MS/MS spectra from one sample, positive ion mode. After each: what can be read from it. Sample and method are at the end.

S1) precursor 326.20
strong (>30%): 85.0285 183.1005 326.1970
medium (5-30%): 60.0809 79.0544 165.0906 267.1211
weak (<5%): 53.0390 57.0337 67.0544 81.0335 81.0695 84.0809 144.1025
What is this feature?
By mass alone: 85.0285 C4H5O2+, 79.0544 C6H7+, 60.0809 C3H10N+. tR 429 s.

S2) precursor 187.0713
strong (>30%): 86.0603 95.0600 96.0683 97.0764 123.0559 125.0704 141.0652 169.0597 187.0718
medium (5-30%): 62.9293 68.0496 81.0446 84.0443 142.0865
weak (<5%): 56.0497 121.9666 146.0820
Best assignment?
By mass alone: 123.0559 C6H7N2O+, 97.0764 C5H9N2+, 95.0600 C5H7N2+, 86.0603 C4H8NO+, 84.0443 C4H6NO+, 81.0446 C4H5N2+, 68.0496 C4H6N+. tR 462 s.

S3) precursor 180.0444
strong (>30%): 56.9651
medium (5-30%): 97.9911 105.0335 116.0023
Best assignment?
Reads as calcium adduct ion (CaC6H10N3O+). Estimated probability 0.90. tR 486 s.

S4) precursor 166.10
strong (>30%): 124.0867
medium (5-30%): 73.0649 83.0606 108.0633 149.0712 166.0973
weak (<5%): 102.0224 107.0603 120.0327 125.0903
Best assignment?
By mass alone: 73.0649 C4H9O+. tR 511 s.

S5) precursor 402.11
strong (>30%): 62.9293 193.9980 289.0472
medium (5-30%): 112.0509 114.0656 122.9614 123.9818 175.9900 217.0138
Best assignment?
By mass alone: 114.0656 C4H8N3O+, 112.0509 C4H6N3O+. tR 536 s.

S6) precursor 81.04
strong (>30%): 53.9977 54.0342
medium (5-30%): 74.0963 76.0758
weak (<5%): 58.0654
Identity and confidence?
No annotation. tR 561 s.

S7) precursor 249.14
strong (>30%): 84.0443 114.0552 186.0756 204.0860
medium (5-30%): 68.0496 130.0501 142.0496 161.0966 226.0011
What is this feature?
By mass alone: 114.0552 C5H8NO2+, 68.0496 C4H6N+. tR 573 s.

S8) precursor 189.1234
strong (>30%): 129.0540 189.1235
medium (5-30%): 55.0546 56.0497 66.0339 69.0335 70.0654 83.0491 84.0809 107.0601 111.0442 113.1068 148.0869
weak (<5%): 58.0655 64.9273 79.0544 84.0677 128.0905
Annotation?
By mass alone: 113.1068 C6H13N2+, 84.0809 C5H10N+, 83.0491 C5H7O+, 79.0544 C6H7+, 70.0654 C4H8N+, 69.0335 C4H5O+, 58.0655 C3H8N+, 56.0497 C3H6N+, 55.0546 C4H7+. tR 676 s.

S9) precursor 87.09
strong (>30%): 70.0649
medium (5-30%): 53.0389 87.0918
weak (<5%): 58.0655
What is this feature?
By mass alone: 70.0649 C4H8N+. tR 698 s.

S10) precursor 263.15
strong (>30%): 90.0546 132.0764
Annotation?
Possibly a dimer of the ion at 132.0764. By mass alone: 90.0546 C3H8NO2+. tR 716 s.

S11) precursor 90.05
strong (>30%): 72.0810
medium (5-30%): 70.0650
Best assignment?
No annotation. tR 717 s.

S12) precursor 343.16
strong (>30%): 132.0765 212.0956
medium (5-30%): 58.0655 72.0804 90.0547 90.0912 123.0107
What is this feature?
By mass alone: 90.0912 C4H12NO+, 90.0547 C3H8NO2+, 72.0804 C4H10N+, 58.0655 C3H8N+. tR 718 s.

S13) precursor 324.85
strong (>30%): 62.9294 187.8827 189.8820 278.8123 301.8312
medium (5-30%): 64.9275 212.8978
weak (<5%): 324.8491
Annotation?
Likely inorganic or metal-containing ion. Estimated probability 0.80. tR 1440 s.

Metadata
Organism or sample type: Homo sapiens
Acquired on: Q Exactive
Material: urine
Extract: chloroform/methanol/water (1:3:1)
Smoking: NonSmoker
Method: pHILIC, Q Exactive, positive mode MS/MS
Clinical group: resistant hypertension patients
Project: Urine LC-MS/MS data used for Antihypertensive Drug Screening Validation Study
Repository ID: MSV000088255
